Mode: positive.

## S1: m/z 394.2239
strong (>30%): 209.1171 [C12H17O3+] 135.0805 [C9H11O+]
medium (5-30%): 183.1379 [C11H19O2+] 210.1205 139.1117 [C9H15O+] 121.1014 [C9H13+] 93.0703 [C7H9+] 89.0603 81.0705 [C6H9+] 107.0859 [C8H11+] 136.0837 99.0444 [C5H7O2+] 125.0962 [C8H13O+] 95.0860 [C7H11+] 394.2297 95.0496 [C6H7O+]
weak (<5%): 133.1012 109.1015 [C8H13+] 123.0806 [C8H11O+] 109.0651 [C7H9O+] 119.0858 [C9H11+] 97.0652 [C6H9O+] 105.0702 147.1169 149.0961 145.1011 83.0497 161.0959
Interpretation: Tentatively Bisphenol A bis(2,3-dihydroxypropyl) ether, CC(C)(c1ccc(OCC(O)CO)cc1)c1ccc(OCC(O)CO)cc1 (C21H28O6, [M+NH4]+). Likely class: Benzene and substituted derivatives. (p = 0.61). It comes off at 3.5 min.
Candidates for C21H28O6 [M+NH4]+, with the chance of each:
Bisphenol A bis(2,3-dihydroxypropyl) ether, CC(C)(c1ccc(OCC(O)CO)cc1)c1ccc(OCC(O)CO)cc1, p=0.61
CC(C)(c1ccccc1OCC(O)CO)c1ccccc1OCC(O)CO, p=0.05
something else, p=0.34

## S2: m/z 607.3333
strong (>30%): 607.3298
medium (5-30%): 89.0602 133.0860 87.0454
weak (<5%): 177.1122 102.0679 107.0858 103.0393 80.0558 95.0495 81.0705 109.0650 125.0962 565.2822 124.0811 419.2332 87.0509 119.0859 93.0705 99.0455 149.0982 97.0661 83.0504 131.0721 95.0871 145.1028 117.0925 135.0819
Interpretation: Low-mass fragments fit 125.0962 C8H13O+, 119.0859 C9H11+, 109.0650 C7H9O+, 107.0858 C8H11+, 103.0393 C4H7O3+, 95.0495 C6H7O+, 93.0705 C7H9+, 89.0602 C4H9O2+, 81.0705 C6H9+. Possible markers: 89.0602 (polyethylene glycol unit). Formula: undetermined. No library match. It comes off at 3.5 min.

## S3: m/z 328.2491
strong (>30%): 76.0399 [C2H6NO2+] 95.0859 [C7H11+] 310.2375 [C18H32NO3+ loss of H2O] 209.1170 81.0705 [C6H9+]
medium (5-30%): 109.1015 [C8H13+] 295.1900 235.2055 [C16H27O+ loss of C2H7NO3] 121.1014 [C9H13+] 107.0858 [C8H11+] 282.1810 135.1169 [C10H15+] 217.1951 [C16H25+] 93.0704 [C7H9+] 133.1012 119.0858 [C9H11+] 123.0807 [C8H11O+] 147.1167 [C11H15+] 105.0702 [C8H9+] 123.1169 [C9H15+] 109.0651 [C7H9O+] 311.2455 97.0652 [C6H9O+] 125.0961 [C8H13O+] 95.0505 111.0820 145.1010 [C11H13+] 149.0959 [C10H13O+]
Interpretation: Probably FA 16:1;O amide of glycine, C18H33NO4, as [M+H]+. (p = 0.71). It comes off at 3.5 min.

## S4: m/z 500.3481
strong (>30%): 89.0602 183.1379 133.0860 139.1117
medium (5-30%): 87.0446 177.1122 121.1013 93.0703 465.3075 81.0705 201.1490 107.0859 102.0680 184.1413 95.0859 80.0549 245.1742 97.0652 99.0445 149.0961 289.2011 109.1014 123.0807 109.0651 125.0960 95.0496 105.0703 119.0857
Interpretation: Low-mass fragments fit 149.0961 C10H13O+, 123.0807 C8H11O+, 121.1013 C9H13+, 119.0857 C9H11+, 109.1014 C8H13+, 109.0651 C7H9O+, 107.0859 C8H11+, 105.0703 C8H9+, 99.0445 C5H7O2+, 97.0652 C6H9O+, 95.0859 C7H11+, 95.0496 C6H7O+, 93.0703 C7H9+, 89.0602 C4H9O2+, 87.0446 C4H7O2+, 81.0705 C6H9+. Possible markers: 89.0602 (polyethylene glycol unit). Formula: undetermined. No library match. It comes off at 3.6 min.

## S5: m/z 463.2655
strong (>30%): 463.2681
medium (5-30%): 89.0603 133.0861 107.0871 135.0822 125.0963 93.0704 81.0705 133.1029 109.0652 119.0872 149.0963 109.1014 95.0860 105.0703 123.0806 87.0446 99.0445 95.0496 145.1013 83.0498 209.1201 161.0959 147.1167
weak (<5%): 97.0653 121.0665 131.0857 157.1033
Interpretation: Low-mass fragments fit 149.0963 C10H13O+, 147.1167 C11H15+, 145.1013 C11H13+, 131.0857 C10H11+, 125.0963 C8H13O+, 123.0806 C8H11O+, 109.1014 C8H13+, 109.0652 C7H9O+, 105.0703 C8H9+, 99.0445 C5H7O2+, 97.0653 C6H9O+, 95.0860 C7H11+, 95.0496 C6H7O+, 93.0704 C7H9+, 89.0603 C4H9O2+, 87.0446 C4H7O2+, 83.0498 C5H7O+, 81.0705 C6H9+. Possible markers: 89.0603 (polyethylene glycol unit). Formula: undetermined. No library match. It comes off at 3.6 min.

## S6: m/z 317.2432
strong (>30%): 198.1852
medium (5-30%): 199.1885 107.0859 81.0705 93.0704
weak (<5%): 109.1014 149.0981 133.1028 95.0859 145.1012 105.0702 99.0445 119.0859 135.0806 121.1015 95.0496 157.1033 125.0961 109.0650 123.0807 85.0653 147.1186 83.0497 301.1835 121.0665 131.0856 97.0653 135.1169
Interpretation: Low-mass fragments fit 107.0859 C8H11+, 93.0704 C7H9+, 81.0705 C6H9+. Candidate ion formulas, none certain: C16H33N2O4+ (80% of fragment height). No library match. It comes off at 3.6 min.

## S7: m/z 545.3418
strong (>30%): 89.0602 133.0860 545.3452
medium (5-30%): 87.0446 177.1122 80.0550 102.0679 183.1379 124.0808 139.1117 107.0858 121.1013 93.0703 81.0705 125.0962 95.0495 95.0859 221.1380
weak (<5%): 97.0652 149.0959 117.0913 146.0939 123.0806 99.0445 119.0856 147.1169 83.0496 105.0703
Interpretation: Low-mass fragments fit 125.0962 C8H13O+, 121.1013 C9H13+, 107.0858 C8H11+, 95.0859 C7H11+, 95.0495 C6H7O+, 93.0703 C7H9+, 89.0602 C4H9O2+, 87.0446 C4H7O2+, 81.0705 C6H9+. Possible markers: 89.0602 (polyethylene glycol unit). Candidate ion formulas, none certain: C27H49N2O9+ (89% of fragment height). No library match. It comes off at 3.6 min.

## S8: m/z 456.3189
strong (>30%): 131.0704 [C6H11O3+]
medium (5-30%): 89.0602 [C4H9O2+] 103.0758 [C5H11O2+] 117.0913 [C6H13O2+] 101.0612 125.0963 [C8H13O+] 133.0861 189.1148 107.0859 [C8H11+] 95.0860 [C7H11+] 132.0754 149.0981 93.0704 [C7H9+] 87.0447 [C4H7O2+] 99.0445 [C5H7O2+] 81.0712 119.0858 [C9H11+] 133.1028 135.0807 [C9H11O+] 109.1015 [C8H13+] 105.0703 [C8H9+] 109.0651 [C7H9O+] 95.0496 [C6H7O+]
weak (<5%): 83.0498 [C5H7O+] 97.0653 [C6H9O+] 145.1013 [C11H13+] 147.1187 175.1330 [C9H19O3+]
Interpretation: Ion formula probably C21H46NO9+. A better scan would help confirm this. (p = 0.70). It comes off at 3.7 min.
Candidates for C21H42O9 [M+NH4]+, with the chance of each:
CC(O)COC(C)COC(C)COC(C)COC(C)COC(C)COC(C)C(=O)O (in silico), p=0.12
CC(O)COC(C)COC(C)COC(C)COC(C)COC(C)COCCC(=O)O, p=0.05
something else, p=0.83

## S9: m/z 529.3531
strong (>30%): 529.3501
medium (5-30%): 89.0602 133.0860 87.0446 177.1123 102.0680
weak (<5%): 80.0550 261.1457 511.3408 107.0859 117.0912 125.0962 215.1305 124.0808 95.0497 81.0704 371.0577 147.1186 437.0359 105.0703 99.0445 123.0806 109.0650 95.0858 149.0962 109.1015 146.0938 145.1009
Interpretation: Low-mass fragments fit 149.0962 C10H13O+, 145.1009 C11H13+, 125.0962 C8H13O+, 123.0806 C8H11O+, 117.0912 C6H13O2+, 109.1015 C8H13+, 109.0650 C7H9O+, 107.0859 C8H11+, 105.0703 C8H9+, 99.0445 C5H7O2+, 95.0858 C7H11+, 95.0497 C6H7O+, 89.0602 C4H9O2+, 87.0446 C4H7O2+, 81.0704 C6H9+. Possible markers: 89.0602 (polyethylene glycol unit). Formula: undetermined. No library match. It comes off at 3.7 min.

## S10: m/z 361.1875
strong (>30%): 215.1276 [C11H19O4+]
medium (5-30%): 111.0443 [C6H7O2+] 129.0546 [C6H9O3+] 167.0702 [C9H11O3+] 216.1310 101.0600 [C5H9O2+] 147.0651 [C6H11O4+]
weak (<5%): 115.0756 [C6H11O2+] 95.0859 [C7H11+] 109.1014 [C8H13+] 83.0496 107.0857 81.0705 133.1012 93.0704 119.0855 109.0652 149.0962 105.0703 95.0496 121.1015 125.0961 145.1010 197.1171 135.0805 147.1165 123.0805 97.0652
Interpretation: Ion C17H29O8+, likely [M+H]+ of C17H28O8; structure open. A better scan would help confirm this. (p = 0.78). It comes off at 3.7 min.
Candidates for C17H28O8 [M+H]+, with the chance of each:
CC(C)(COC(=O)CCCCC(=O)O)COC(=O)CCCCC(=O)O, p=0.33
6-[5-(5-carboxypentanoyloxy)pentoxy]-6-oxohexanoic acid, O=C(O)CCCCC(=O)OCCCCCOC(=O)CCCCC(=O)O, p=0.07
6-[3-(5-carboxypentanoyloxy)pentoxy]-6-oxohexanoic acid, CCC(CCOC(=O)CCCCC(=O)O)OC(=O)CCCCC(=O)O, p=0.06
6-[2-(5-carboxypentanoyloxy)pentoxy]-6-oxohexanoic acid, CCCC(COC(=O)CCCCC(=O)O)OC(=O)CCCCC(=O)O, p=0.04
6-[4-(5-carboxypentanoyloxy)pentoxy]-6-oxohexanoic acid, CC(CCCOC(=O)CCCCC(=O)O)OC(=O)CCCCC(=O)O, p=0.03
something else, p=0.47

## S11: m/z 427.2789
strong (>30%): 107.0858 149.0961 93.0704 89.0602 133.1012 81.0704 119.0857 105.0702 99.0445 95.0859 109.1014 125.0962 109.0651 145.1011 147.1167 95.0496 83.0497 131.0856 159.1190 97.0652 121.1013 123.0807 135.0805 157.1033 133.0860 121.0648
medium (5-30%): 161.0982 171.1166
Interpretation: Low-mass fragments fit 171.1166 C13H15+, 147.1167 C11H15+, 145.1011 C11H13+, 135.0805 C9H11O+, 131.0856 C10H11+, 125.0962 C8H13O+, 123.0807 C8H11O+, 121.1013 C9H13+, 121.0648 C8H9O+, 119.0857 C9H11+, 109.1014 C8H13+, 109.0651 C7H9O+, 107.0858 C8H11+, 105.0702 C8H9+, 99.0445 C5H7O2+, 97.0652 C6H9O+, 95.0859 C7H11+, 95.0496 C6H7O+, 93.0704 C7H9+, 89.0602 C4H9O2+, 83.0497 C5H7O+, 81.0704 C6H9+. Possible markers: 89.0602 (polyethylene glycol unit). Candidate ion formulas, none certain: C22H39N2O6+ (96% of fragment height). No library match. It comes off at 3.7 min.

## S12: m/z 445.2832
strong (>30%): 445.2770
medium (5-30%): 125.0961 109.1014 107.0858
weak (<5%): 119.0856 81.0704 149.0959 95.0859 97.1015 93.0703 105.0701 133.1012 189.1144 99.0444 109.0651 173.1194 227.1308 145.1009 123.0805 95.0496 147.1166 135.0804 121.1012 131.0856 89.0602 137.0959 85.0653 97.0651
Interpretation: Low-mass fragments fit 147.1166 C11H15+, 145.1009 C11H13+, 131.0856 C10H11+, 125.0961 C8H13O+, 123.0805 C8H11O+, 121.1012 C9H13+, 119.0856 C9H11+, 109.1014 C8H13+, 109.0651 C7H9O+, 107.0858 C8H11+, 105.0701 C8H9+, 99.0444 C5H7O2+, 97.1015 C7H13+, 97.0651 C6H9O+, 95.0859 C7H11+, 95.0496 C6H7O+, 93.0703 C7H9+, 89.0602 C4H9O2+, 85.0653 C5H9O+, 81.0704 C6H9+. Possible markers: 89.0602 (polyethylene glycol unit). Formula: undetermined. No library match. It comes off at 3.7 min.

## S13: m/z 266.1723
strong (>30%): 266.1723 [C13H25NNaO3+ precursor]
medium (5-30%): 249.1522 209.1169 95.0859 [C7H11+] 107.0858 [C8H11+] 121.1013 [C9H13+] 93.0703 [C7H9+] 81.0704 [C6H9+] 99.0445 [C5H7O2+] 231.1381 109.0650 [C7H9O+] 109.1015 [C8H13+] 123.0805 [C8H11O+] 149.0960 [C10H13O+] 133.1014 119.0857 [C9H11+] 145.1012 [C11H13+] 105.0703 [C8H9+] 95.0497 [C6H7O+] 135.0803 [C9H11O+] 167.1064 [C10H15O2+ loss of C3H10NNaO] 99.0807 [C6H11O+] 135.1171 [C10H15+] 221.1567 147.1168 [C11H15+] 97.0652 [C6H9O+] 111.0819 189.1274 [C13H17O+ loss of H8NNaO2]
Interpretation: Ion formula probably C13H25NNaO3+. Another ion of the same compound would help confirm this. (p = 0.81). It comes off at 3.8 min.

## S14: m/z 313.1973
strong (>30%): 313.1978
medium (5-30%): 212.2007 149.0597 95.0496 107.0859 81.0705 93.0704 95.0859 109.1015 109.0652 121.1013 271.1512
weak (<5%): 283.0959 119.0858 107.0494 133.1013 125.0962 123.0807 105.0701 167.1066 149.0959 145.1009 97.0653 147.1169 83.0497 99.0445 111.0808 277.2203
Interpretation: Mass differences fit HCl to 277.2203, C3H6 to 271.1512. Low-mass fragments fit 147.1169 C11H15+, 145.1009 C11H13+, 121.1013 C9H13+, 119.0858 C9H11+, 111.0808 C7H11O+, 109.1015 C8H13+, 109.0652 C7H9O+, 107.0859 C8H11+, 107.0494 C7H7O+, 105.0701 C8H9+, 99.0445 C5H7O2+, 97.0653 C6H9O+, 95.0859 C7H11+, 95.0496 C6H7O+, 93.0704 C7H9+, 83.0497 C5H7O+, 81.0705 C6H9+. Formula: undetermined. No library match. It comes off at 3.8 min.

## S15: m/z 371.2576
strong (>30%): 149.0960 [C10H13O+] 81.0704 [C6H9+] 95.0860 [C7H11+] 107.0858 [C8H11+] 109.1014 [C8H13+] 147.1167 [C11H15+] 93.0703 [C7H9+] 119.0871 99.0444 [C5H7O2+] 125.0962 [C8H13O+] 139.0752 [C8H11O2+] 95.0496 [C6H7O+] 83.0497 [C5H7O+] 109.0650 [C7H9O+] 135.0804 [C9H11O+] 133.1029 105.0702 [C8H9+] 145.1011 [C11H13+] 111.0807 [C7H11O+] 123.0820 83.0860 [C6H11+] 121.1013 [C9H13+] 131.0872 97.0651 [C6H9O+] 137.0978 97.1016 [C7H13+] 159.1188 165.0910 [C10H13O2+]
Interpretation: Ion C24H35O3+, likely [M+H]+ of C24H34O3; structure open. (p = 0.77). It comes off at 3.8 min.

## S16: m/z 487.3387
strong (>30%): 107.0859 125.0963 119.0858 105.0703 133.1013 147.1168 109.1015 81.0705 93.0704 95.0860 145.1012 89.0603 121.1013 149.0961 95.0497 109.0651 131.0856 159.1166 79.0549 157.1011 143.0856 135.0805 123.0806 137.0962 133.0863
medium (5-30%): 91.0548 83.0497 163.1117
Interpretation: Low-mass fragments fit 159.1166 C12H15+, 157.1011 C12H13+, 149.0961 C10H13O+, 147.1168 C11H15+, 145.1012 C11H13+, 143.0856 C11H11+, 137.0962 C9H13O+, 135.0805 C9H11O+, 131.0856 C10H11+, 125.0963 C8H13O+, 123.0806 C8H11O+, 121.1013 C9H13+, 119.0858 C9H11+, 109.1015 C8H13+, 109.0651 C7H9O+, 107.0859 C8H11+, 105.0703 C8H9+, 95.0860 C7H11+, 95.0497 C6H7O+, 93.0704 C7H9+, 91.0548 C7H7+, 89.0603 C4H9O2+, 83.0497 C5H7O+, 81.0705 C6H9+, 79.0549 C6H7+. Possible markers: 91.0548 (benzyl or tropylium), 89.0603 (polyethylene glycol unit). Candidate ion formulas, none certain: C25H47N2O7+ (100% of fragment height). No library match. It comes off at 3.8 min.

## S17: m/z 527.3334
strong (>30%): 527.3341 [C30H48NaO6+ precursor] 117.0913 [C6H13O2+] 89.0602 175.1329 [C9H19O3+]
medium (5-30%): 133.0860 87.0446 [C4H7O2+] 233.1744 [C12H25O4+] 81.0705 [C6H9+] 107.0859 [C8H11+] 102.0680 183.1378 [C11H19O2+] 125.0963 [C8H13O+] 115.0757 [C6H11O2+] 99.0444 [C5H7O2+] 95.0859 [C7H11+] 93.0704 [C7H9+] 177.1144 80.0550 123.0806 [C8H11O+] 483.3529 109.0651 [C7H9O+] 83.0497 [C5H7O+] 133.1027 121.1015 [C9H13+] 95.0496 [C6H7O+] 109.1014 [C8H13+] 149.0964 [C10H13O+] 105.0703 [C8H9+]
Interpretation: Ion formula probably C30H48NaO6+. (p = 0.58). It comes off at 3.9 min.
Candidates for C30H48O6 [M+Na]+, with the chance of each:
C=C1CCC2OC(C)(C)C(=O)CCC2(C)C1CCC1(O)C(C)CCC2OC(C)(C)C(=O)C(O)CC21C, p=0.15
something else, p=0.85

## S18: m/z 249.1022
strong (>30%): 249.1020 [C16H13N2O+ precursor] 232.0756 [C16H10NO+ loss of NH3] 182.0964 [C13H12N+ loss of C3HNO]
medium (5-30%): 105.0339 [C7H5O+] 233.0790 207.0807 [C15H11O+ loss of CH2N2] 204.0808 [C15H10N+ loss of CH3NO] 133.1013 107.0858 93.0715 179.0856 [C14H11+ loss of C2H2N2O] 147.1169 95.0872 81.0716 121.1014 125.0963 109.0652 119.0859 145.1013 123.0805 105.0714 95.0507 183.1003
weak (<5%): 149.0959 109.1016 206.0963 [C15H12N+ loss of HNCO] 131.0858 99.0456
Interpretation: Tentatively 2-cyano-3,3-diphenylprop-2-enamide, N#CC(C(N)=O)=C(c1ccccc1)c1ccccc1 or a related isomer (C16H12N2O, [M+H]+). (p = 0.50). It comes off at 3.9 min.
Candidates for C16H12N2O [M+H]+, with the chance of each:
2-cyano-3,3-diphenylprop-2-enamide, N#CC(C(N)=O)=C(c1ccccc1)c1ccccc1, p=0.35
something else, p=0.65

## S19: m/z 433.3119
strong (>30%): 107.0858 [C8H11+] 81.0704 [C6H9+] 93.0704 [C7H9+] 95.0860 [C7H11+] 147.1167 [C11H15+] 119.0858 [C9H11+] 149.0961 [C10H13O+] 109.1015 [C8H13+] 145.1011 [C11H13+] 105.0702 [C8H9+] 133.1012 121.1014 [C9H13+] 125.0963 [C8H13O+] 157.1010 [C12H13+] 109.0651 [C7H9O+] 131.0856 [C10H11+] 83.0497 [C5H7O+] 135.0804 [C9H11O+] 99.0445 [C5H7O2+] 159.1169 [C12H15+] 95.0495 [C6H7O+] 171.1167 [C13H15+] 173.1349 123.0806 [C8H11O+] 143.0855 [C11H11+] 433.3157 [C30H41O2+ precursor] 199.1479 [C15H19+] 121.0650 [C8H9O+]
Interpretation: Ion formula probably C30H41O2+. (p = 0.63). It comes off at 3.9 min.

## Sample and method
Source given for the study: environmental samples
Instrument: Q Exactive
Preparation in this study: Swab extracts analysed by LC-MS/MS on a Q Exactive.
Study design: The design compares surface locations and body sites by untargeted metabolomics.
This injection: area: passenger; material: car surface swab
Dataset: MS Human habitat Group 3
MassIVE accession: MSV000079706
